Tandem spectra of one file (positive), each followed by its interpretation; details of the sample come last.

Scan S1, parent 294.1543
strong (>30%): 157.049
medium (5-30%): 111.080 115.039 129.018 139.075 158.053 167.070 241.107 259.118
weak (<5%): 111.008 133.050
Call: Likely Triethyl citrate, CCOC(=O)CC(O)(CC(=O)OCC)C(=O)OCC (C12H20O7, [M+NH4]+). Class: Carboxylic acids and derivatives. Confidence 0.84. Elutes at 308 s.
Structure candidates for C12H20O7 [M+NH4]+, most likely first: 0.84 Triethyl citrate, CCOC(=O)CC(O)(CC(=O)OCC)C(=O)OCC; 0.16 other
Annotated peaks: 111.080 = C7H11O+; 115.039 = C5H7O3+; 129.018 = C5H5O4+; 139.075 = C8H11O2+; 157.049 = C7H9O4+; 167.070 = C9H11O3+; 241.107 = C12H17O5+ (2 H2O + NH3 lost); 259.118 = C12H19O6+ (H2O + NH3 lost)

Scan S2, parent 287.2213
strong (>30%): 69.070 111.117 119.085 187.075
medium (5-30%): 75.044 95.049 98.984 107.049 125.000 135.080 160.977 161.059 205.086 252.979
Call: [M+H]+ of C16H30O4; a weak lead is 2,2,4-Trimethyl-1,3-pentadienol diisobutyrate, CC(C)C(=O)OCC(C)(C)C(OC(=O)C(C)C)C(C)C or something close to it. Confidence 0.69. Elutes at 307 s.
Structure candidates for C16H30O4 [M+H]+, most likely first: 0.39 2,2,4-Trimethyl-1,3-pentadienol diisobutyrate, CC(C)C(=O)OCC(C)(C)C(OC(=O)C(C)C)C(C)C; 0.61 other
Annotated peaks: 69.070 = C5H9+; 75.044 = C3H7O2+; 95.049 = C6H7O+; 107.049 = C7H7O+; 111.117 = C8H15+; 119.085 = C9H11+; 135.080 = C9H11O+

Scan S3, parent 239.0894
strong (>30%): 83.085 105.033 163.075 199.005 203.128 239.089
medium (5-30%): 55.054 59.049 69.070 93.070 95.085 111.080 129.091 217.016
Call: Likely formula C10H16O5 ([M+Na]+, ion C10H16NaO5+). Another ion of the same compound would help confirm this. Confidence 0.71. Elutes at 308 s.
Annotated peaks: 55.054 = C4H7+; 59.049 = C3H7O+; 69.070 = C5H9+; 83.085 = C6H11+; 93.070 = C7H9+; 95.085 = C7H11+; 105.033 = C7H5O+; 111.080 = C7H11O+; 129.091 = C7H13O2+; 163.075 = C10H11O2+ (H5NaO3 lost); 239.089 = C10H16NaO5+ precursor

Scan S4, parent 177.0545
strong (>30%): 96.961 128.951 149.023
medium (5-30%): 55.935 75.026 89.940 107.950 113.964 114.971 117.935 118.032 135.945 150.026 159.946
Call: Best ion formula, uncertain: C10H9O3+. May be an in-source fragment. Some main peaks are unassigned, so the spectrum may be mixed. Elutes at 316 s.

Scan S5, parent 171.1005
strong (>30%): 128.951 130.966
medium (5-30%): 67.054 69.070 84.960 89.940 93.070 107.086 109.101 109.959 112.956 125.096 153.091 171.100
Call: Best ion formula, uncertain: C9H15O3+. This scan alone may not settle the call. Elutes at 311 s.

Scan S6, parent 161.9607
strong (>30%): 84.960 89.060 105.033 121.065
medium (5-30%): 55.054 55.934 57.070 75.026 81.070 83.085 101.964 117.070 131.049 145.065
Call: No annotation. Elutes at 320 s.

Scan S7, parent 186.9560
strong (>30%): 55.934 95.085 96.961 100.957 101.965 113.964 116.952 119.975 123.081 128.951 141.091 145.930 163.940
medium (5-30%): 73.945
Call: Likely inorganic or metal-containing ion. Confidence 0.80. Elutes at 322 s.

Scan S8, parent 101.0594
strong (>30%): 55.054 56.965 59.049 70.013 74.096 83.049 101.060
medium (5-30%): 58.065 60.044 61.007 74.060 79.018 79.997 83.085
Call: The ion is C5H9O2+. May be an in-source fragment. Elutes at 322 s.

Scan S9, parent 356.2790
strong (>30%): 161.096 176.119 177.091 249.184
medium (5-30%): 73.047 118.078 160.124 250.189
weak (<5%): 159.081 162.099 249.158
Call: [M+NH4]+ of C20H34O4; best candidate, uncertain: 1,4-bis(2-tert-butylperoxypropan-2-yl)benzene, CC(C)(C)OOC(C)(C)c1ccc(C(C)(C)OOC(C)(C)C)cc1. Confidence 0.57. Elutes at 305 s.
Structure candidates for C20H34O4 [M+NH4]+, most likely first: 0.57 1,4-bis(2-tert-butylperoxypropan-2-yl)benzene, CC(C)(C)OOC(C)(C)c1ccc(C(C)(C)OOC(C)(C)C)cc1; 0.43 other
Annotated peaks: 118.078 = C9H10+•; 161.096 = C11H13O+; 176.119 = C12H16O+•; 177.091 = C11H13O2+

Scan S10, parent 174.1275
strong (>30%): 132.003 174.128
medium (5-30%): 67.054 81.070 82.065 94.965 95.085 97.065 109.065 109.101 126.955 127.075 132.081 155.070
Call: Best ion formula, uncertain: C12H16N+. Elutes at 307 s.

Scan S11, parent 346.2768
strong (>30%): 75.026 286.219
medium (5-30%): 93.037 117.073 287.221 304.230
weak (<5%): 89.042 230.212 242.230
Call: Mass differences fit C3H6 to 304.230. Formula candidates: C19H40NO2S+, score 0.22. Elutes at 313 s.

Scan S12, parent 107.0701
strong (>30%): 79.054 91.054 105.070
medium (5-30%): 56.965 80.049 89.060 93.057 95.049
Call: The ion is C4H11O3+. This scan alone may not settle the call. Some main peaks are unassigned, so the spectrum may be mixed. Elutes at 314 s.

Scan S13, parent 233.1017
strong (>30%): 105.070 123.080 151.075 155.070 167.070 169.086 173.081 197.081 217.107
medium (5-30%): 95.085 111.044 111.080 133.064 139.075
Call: Likely formula C10H16O6 ([M+H]+, ion C10H17O6+). Confidence 0.90. Elutes at 304 s.
Annotated peaks: 95.085 = C7H11+; 105.070 = C8H9+; 111.044 = C6H7O2+; 111.080 = C7H11O+; 123.080 = C8H11O+; 133.064 = C9H9O+; 139.075 = C8H11O2+ (C2H6O4 lost); 151.075 = C9H11O2+ (CH6O4 lost); 155.070 = C8H11O3+ (C2H6O3 lost); 167.070 = C9H11O3+ (CH6O3 lost); 169.086 = C9H13O3+ (CH2O2 + H2O lost); 173.081 = C8H13O4+ (C2H4O2 lost); 197.081 = C10H13O4+ (2 H2O lost)

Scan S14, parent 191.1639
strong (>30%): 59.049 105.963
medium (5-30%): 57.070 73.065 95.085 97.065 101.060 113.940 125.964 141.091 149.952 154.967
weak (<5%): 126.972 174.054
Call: Likely formula C10H22O3 ([M+H]+, ion C10H23O3+). Class: Organooxygen compounds. Confidence 0.80. Elutes at 304 s.
Structure candidates for C10H22O3 [M+H]+, most likely first: 0.18 1-(1-butoxypropan-2-yloxy)propan-2-ol, CCCCOCC(C)OCC(C)O; 0.05 2-(2-butoxypropoxy)propan-1-ol, CCCCOC(C)COC(C)CO; 0.77 other
Annotated peaks: 57.070 = C4H9+; 59.049 = C3H7O+; 73.065 = C4H9O+; 95.085 = C7H11+ (C3H12O3 lost); 97.065 = C6H9O+ (C4H14O2 lost); 101.060 = C5H9O2+ (C5H14O lost)

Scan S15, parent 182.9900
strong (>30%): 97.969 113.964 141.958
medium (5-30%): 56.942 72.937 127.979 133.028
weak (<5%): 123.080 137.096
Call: Likely inorganic or metal-containing ion. Confidence 0.80. Elutes at 305 s.

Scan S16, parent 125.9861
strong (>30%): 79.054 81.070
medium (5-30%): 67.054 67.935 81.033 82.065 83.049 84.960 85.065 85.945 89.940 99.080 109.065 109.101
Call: No annotation. Elutes at 306 s.

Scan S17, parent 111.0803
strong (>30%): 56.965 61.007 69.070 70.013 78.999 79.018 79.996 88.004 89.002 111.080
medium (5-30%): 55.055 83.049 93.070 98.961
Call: Likely formula C7H10O ([M+H]+, ion C7H11O+). Some main peaks are unassigned, so the spectrum may be mixed. Elutes at 313 s.

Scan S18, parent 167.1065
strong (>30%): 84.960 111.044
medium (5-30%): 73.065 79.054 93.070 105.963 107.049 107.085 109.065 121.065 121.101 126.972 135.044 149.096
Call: Best ion formula, uncertain: C10H15O2+. May be an in-source fragment. Confidence 0.87. Elutes at 309 s.
Annotated peaks: 73.065 = C4H9O+ (C6H6O lost); 79.054 = C6H7+ (C4H8O2 lost); 93.070 = C7H9+ (C3H6O2 lost); 107.049 = C7H7O+ (C3H8O lost); 107.085 = C8H11+ (C2H4O2 lost); 109.065 = C7H9O+ (C3H6O lost); 111.044 = C6H7O2+ (C4H8 lost); 121.065 = C8H9O+ (C2H6O lost); 121.101 = C9H13+ (CH2O2 lost); 149.096 = C10H13O+ (H2O lost)

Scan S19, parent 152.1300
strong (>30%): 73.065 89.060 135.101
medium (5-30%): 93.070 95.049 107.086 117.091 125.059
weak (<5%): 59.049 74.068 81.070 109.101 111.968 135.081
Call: Small ions: 107.086 C8H11+, 93.070 C7H9+. Elutes at 305 s.

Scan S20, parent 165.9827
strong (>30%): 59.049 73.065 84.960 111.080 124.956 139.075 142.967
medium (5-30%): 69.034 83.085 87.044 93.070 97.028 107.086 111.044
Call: Likely inorganic or metal-containing ion. This scan alone may not settle the call. Confidence 0.78. Elutes at 315 s.

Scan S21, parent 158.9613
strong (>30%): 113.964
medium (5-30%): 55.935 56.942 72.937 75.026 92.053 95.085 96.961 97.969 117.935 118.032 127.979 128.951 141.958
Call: Likely inorganic or metal-containing ion. Confidence 0.80. Elutes at 321 s.

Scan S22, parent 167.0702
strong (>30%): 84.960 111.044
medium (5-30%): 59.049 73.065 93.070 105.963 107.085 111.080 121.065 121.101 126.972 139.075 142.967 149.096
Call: Likely formula C9H10O3 ([M+H]+, ion C9H11O3+). Elutes at 312 s.

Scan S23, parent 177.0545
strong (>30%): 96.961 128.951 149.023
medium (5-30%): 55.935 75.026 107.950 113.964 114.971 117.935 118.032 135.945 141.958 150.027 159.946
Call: [M+H-H2O]+ of C10H10O4; best candidate, uncertain: Monoethyl phthalate, CCOC(=O)c1ccccc1C(=O)O. Some main peaks are unassigned, so the spectrum may be mixed. Elutes at 305 s.

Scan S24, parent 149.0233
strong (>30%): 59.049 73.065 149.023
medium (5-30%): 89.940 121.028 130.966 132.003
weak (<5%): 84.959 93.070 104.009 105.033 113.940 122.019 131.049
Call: Best ion formula, uncertain: C8H5O3+. May be an in-source fragment. Elutes at 308 s.

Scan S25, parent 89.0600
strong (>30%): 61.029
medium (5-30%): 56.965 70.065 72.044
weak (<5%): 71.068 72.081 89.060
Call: Mass differences fit C2H4 to 61.029. Small ions: 61.029 C2H5O2+. Elutes at 312 s.

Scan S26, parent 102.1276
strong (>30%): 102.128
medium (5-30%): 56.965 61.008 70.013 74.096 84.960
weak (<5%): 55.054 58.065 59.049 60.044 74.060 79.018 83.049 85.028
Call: The ion is C6H16N+. Elutes at 317 s.

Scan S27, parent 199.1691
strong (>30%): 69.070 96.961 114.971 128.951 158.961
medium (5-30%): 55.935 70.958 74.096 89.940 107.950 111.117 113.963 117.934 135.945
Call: Likely formula C12H22O2 ([M+H]+, ion C12H23O2+). Some main peaks are unassigned, so the spectrum may be mixed. Elutes at 314 s.

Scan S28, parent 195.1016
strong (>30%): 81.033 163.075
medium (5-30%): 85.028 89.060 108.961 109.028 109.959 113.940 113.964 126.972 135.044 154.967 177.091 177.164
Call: Likely formula C11H14O3 ([M+H]+, ion C11H15O3+). Confidence 0.89. Elutes at 321 s.
Annotated peaks: 81.033 = C5H5O+; 85.028 = C4H5O2+; 109.028 = C6H5O2+ (C5H10O lost); 135.044 = C8H7O2+ (C3H8O lost); 163.075 = C10H11O2+ (CH4O lost); 177.091 = C11H13O2+ (H2O lost)

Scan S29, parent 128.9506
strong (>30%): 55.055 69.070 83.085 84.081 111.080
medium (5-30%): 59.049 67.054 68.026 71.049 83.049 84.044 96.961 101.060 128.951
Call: Unassigned. Elutes at 308 s.

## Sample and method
Listed for the study as a whole: Bacteria, Fungi
Mass spectrometer: Q Exactive Plus
Study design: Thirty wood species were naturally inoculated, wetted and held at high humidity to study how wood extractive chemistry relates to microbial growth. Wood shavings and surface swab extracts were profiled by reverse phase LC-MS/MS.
Material: wood shavings extract
Method: reverse phase LC-MS/MS, Q Exactive Plus
Extract: 50% methanol soak
Project: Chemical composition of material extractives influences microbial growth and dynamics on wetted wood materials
